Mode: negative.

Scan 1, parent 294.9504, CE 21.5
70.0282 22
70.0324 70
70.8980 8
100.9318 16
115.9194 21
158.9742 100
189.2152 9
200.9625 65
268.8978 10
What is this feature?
Reads as inorganic or metal-containing ion. Confidence 0.80. Observed at 24.7 min.

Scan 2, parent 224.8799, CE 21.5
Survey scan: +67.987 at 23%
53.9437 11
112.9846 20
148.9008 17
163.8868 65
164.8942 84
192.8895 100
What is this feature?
Reads as inorganic or metal-containing ion. Confidence 0.80. Observed at 24.7 min.

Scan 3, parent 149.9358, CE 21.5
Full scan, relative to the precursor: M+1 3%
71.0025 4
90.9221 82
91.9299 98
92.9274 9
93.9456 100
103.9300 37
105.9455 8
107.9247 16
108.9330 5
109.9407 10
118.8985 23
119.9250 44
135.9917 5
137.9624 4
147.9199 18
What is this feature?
Reads as inorganic or metal-containing ion. Confidence 0.80. Observed at 24.7 min.

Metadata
Source: Solanum lycopersicum
Mass spectrometer: Thermo Q Exactive Plus Orbitrap
Method: C30 reversed phase, negative mode
Extract: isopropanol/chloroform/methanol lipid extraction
Strain: Moneymaker
Treatment: control (no waterlogging)
Material: roots
Project: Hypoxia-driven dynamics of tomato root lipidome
